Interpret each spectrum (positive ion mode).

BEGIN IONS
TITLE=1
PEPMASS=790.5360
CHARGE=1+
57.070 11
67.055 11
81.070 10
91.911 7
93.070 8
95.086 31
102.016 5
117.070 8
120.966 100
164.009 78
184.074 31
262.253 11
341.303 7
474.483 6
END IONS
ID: Tentative composition C43H78NNaO8P+. Estimated probability 0.58. It comes off at 703 s.
Peak assignments: 262.253 C18H32N+; 164.009 C2H8NNaO4P+; 117.070 C9H9+; 102.016 CH5NNaO3+; 95.086 C7H11+; 93.070 C7H9+; 81.070 C6H9+; 67.055 C5H7+; 57.070 C4H9+

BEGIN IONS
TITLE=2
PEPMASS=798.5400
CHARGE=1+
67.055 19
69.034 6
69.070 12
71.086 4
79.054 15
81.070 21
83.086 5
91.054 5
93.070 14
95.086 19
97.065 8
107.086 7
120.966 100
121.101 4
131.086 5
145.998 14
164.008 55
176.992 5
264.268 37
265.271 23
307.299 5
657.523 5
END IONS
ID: Tentative composition C45H78NNaO7P+. Class: Glycerophospholipids. Another ion of the same compound would help confirm this. Estimated probability 0.77. It comes off at 704 s.
Peak assignments: 264.268 C18H34N+; 176.992 C3H7NaO5P+; 164.008 C2H8NNaO4P+; 145.998 C2H6NNaO3P+; 131.086 C10H11+; 121.101 C9H13+; 107.086 C8H11+; 97.065 C6H9O+; 95.086 C7H11+; 93.070 C7H9+; 91.054 C7H7+; 83.086 C6H11+; 81.070 C6H9+; 79.054 C6H7+; 71.086 C5H11+; 69.070 C5H9+; 69.034 C4H5O+; 67.055 C5H7+

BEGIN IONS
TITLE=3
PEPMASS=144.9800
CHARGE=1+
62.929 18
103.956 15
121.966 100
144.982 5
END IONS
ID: Likely inorganic or metal-containing ion. This scan alone may not settle the call. Estimated probability 0.78. It comes off at 667 s.

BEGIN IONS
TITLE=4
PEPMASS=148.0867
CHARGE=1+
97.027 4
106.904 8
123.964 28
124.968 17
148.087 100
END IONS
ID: Ion formula C8H10N3+; adduct and structure open. This scan alone may not settle the call. It comes off at 685 s.

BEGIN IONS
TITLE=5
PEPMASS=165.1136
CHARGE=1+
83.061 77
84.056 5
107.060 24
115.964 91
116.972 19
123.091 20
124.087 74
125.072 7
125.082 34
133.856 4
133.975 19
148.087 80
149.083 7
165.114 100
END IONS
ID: Ion formula C8H13N4+; adduct and structure open. Estimated probability 1.00. It comes off at 698 s.
Peak assignments: 165.114 precursor; 149.083 C7H9N4+ (loss of CH4); 148.087 C8H10N3+ (loss of NH3); 125.082 C5H9N4+ (loss of C3H4); 124.087 C6H10N3+ (loss of C2H3N); 123.091 C7H11N2+ (loss of CH2N2); 107.060 C6H7N2+ (loss of C2H6N2); 84.056 C3H6N3+ (loss of C5H7N); 83.061 C4H7N2+ (loss of C4H6N2)

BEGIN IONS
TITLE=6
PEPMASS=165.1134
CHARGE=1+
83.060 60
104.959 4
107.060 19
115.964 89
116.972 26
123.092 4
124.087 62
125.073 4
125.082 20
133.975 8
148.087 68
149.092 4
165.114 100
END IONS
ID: Tentative composition C8H13N4+. Estimated probability 0.88. It comes off at 668 s.
Peak assignments: 165.114 precursor; 148.087 C8H10N3+ (loss of NH3); 125.082 C5H9N4+ (loss of C3H4); 124.087 C6H10N3+ (loss of C2H3N); 123.092 C7H11N2+ (loss of CH2N2); 107.060 C6H7N2+ (loss of C2H6N2); 83.060 C4H7N2+ (loss of C4H6N2)

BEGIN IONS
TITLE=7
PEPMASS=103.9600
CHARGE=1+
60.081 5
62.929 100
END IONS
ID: Likely inorganic or metal-containing ion. This scan alone may not settle the call. Estimated probability 0.78. It comes off at 661 s.

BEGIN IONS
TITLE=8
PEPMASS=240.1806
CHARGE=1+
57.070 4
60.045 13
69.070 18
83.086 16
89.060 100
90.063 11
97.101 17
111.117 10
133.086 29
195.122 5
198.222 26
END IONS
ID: Tentatively 3,6,9,12-Tetraoxatetradecan-1-ol, CCOCCOCCOCCOCCO (C10H22O5, [M+NH4]+). Estimated probability 0.54. It comes off at 705 s.
Peak assignments: 195.122 C8H19O5+ (loss of C2H7N); 111.117 C8H15+ (loss of C2H11NO5); 97.101 C7H13+ (loss of C3H13NO5); 89.060 C4H9O2+ (loss of C6H17NO3); 83.086 C6H11+ (loss of C4H15NO5); 69.070 C5H9+ (loss of C5H17NO5); 57.070 C4H9+ (loss of C6H17NO5)
Chance of each structure for C10H22O5 [M+NH4]+: 3,6,9,12-Tetraoxatetradecan-1-ol, CCOCCOCCOCCOCCO: 0.54; none of these: 0.46

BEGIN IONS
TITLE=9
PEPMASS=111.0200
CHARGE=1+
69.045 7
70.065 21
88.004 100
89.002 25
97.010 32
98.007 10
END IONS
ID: No confident match or formula. It comes off at 657 s.

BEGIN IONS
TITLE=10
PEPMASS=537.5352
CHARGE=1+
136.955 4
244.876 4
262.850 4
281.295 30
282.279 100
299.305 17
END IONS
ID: [M+H]+ of C34H68N2O2; probably N-[2-(hexadecanoylamino)ethyl]hexadecanamide, CCCCCCCCCCCCCCCC(=O)NCCNC(=O)CCCCCCCCCCCCCCC or a near isomer. Class: Fatty Acyls. Estimated probability 0.72. It comes off at 654 s.
Peak assignments: 299.305 C18H39N2O+; 282.279 C18H36NO+; 281.295 C18H37N2+
Chance of each structure for C34H68N2O2 [M+H]+: N-[2-(hexadecanoylamino)ethyl]hexadecanamide, CCCCCCCCCCCCCCCC(=O)NCCNC(=O)CCCCCCCCCCCCCCC: 0.72; 2-hexyl-N-[2-(2-hexyldecanoylamino)ethyl]decanamide, CCCCCCCCC(CCCCCC)C(=O)NCCNC(=O)C(CCCCCC)CCCCCCCC: 0.04; none of these: 0.24

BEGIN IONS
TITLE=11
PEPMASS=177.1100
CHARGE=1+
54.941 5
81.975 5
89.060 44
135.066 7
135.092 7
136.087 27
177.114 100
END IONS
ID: The ion at 89.060 would be the monomer if this is a proton-bound dimer. It comes off at 702 s.

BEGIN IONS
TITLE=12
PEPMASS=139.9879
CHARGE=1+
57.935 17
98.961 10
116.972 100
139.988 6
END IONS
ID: Likely inorganic or metal-containing ion. Estimated probability 0.80. It comes off at 679 s.

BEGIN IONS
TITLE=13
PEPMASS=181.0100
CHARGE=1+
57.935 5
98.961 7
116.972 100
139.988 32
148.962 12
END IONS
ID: Likely inorganic or metal-containing ion. Estimated probability 0.80. It comes off at 676 s.

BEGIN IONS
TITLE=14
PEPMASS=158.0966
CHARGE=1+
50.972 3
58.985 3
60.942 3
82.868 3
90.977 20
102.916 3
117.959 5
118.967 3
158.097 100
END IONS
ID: Likely inorganic or metal-containing ion. This scan alone may not settle the call. Estimated probability 0.78. It comes off at 678 s.

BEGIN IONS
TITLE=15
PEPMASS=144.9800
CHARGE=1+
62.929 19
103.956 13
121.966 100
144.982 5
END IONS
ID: Likely inorganic or metal-containing ion. This scan alone may not settle the call. Estimated probability 0.78. It comes off at 697 s.

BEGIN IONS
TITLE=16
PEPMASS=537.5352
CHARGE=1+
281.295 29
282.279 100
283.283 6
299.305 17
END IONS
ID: [M+H]+ of C34H68N2O2; a weak lead is N-[2-(hexadecanoylamino)ethyl]hexadecanamide, CCCCCCCCCCCCCCCC(=O)NCCNC(=O)CCCCCCCCCCCCCCC or something close to it. Estimated probability 0.68. It comes off at 684 s.
Peak assignments: 299.305 C18H39N2O+; 282.279 C18H36NO+; 281.295 C18H37N2+
Chance of each structure for C34H68N2O2 [M+H]+: N-[2-(hexadecanoylamino)ethyl]hexadecanamide, CCCCCCCCCCCCCCCC(=O)NCCNC(=O)CCCCCCCCCCCCCCC: 0.68; none of these: 0.32

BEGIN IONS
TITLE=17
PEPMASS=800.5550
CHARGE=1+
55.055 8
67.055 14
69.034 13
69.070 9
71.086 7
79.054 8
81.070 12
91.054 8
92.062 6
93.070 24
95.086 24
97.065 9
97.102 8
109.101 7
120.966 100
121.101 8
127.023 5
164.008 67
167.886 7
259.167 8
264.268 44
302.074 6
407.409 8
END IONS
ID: Tentative composition C45H80NNaO7P+. Another ion of the same compound would help confirm this. Estimated probability 0.78. It comes off at 704 s.
Peak assignments: 264.268 C18H34N+; 259.167 C15H24NaO2+; 164.008 C2H8NNaO4P+; 121.101 C9H13+; 109.101 C8H13+; 97.102 C7H13+; 97.065 C6H9O+; 95.086 C7H11+; 93.070 C7H9+; 91.054 C7H7+; 81.070 C6H9+; 79.054 C6H7+; 71.086 C5H11+; 69.070 C5H9+; 69.034 C4H5O+; 67.055 C5H7+; 55.055 C4H7+

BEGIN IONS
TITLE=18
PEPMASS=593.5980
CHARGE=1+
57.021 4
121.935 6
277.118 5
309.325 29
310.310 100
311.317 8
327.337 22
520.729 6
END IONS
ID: [M+H]+ of C38H76N2O2; probably CCCCCCCCCCCCCCCCCC(=O)NCCNC(=O)CCCCCCCCCCCCCCCCC or a near isomer. Estimated probability 0.75. It comes off at 684 s.
Peak assignments: 327.337 C20H43N2O+; 310.310 C20H40NO+; 309.325 C20H41N2+
Chance of each structure for C38H76N2O2 [M+H]+: CCCCCCCCCCCCCCCCCC(=O)NCCNC(=O)CCCCCCCCCCCCCCCCC: 0.75; none of these: 0.25

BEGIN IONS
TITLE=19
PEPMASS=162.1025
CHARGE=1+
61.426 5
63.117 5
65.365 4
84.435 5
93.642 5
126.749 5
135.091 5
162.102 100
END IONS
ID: Ion formula C9H12N3+; adduct and structure open. This scan alone may not settle the call. It comes off at 686 s.

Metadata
Sample origin: Mus musculus
MS platform: Q Exactive
Preparation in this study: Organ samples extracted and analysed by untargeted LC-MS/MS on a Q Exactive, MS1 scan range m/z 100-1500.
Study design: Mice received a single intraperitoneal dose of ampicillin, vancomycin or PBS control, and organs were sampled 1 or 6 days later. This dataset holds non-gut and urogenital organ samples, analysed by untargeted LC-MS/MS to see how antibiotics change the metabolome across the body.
Sex: female
Material: brain
Title: ABX 3D Mouse Plates 22-28
Accession: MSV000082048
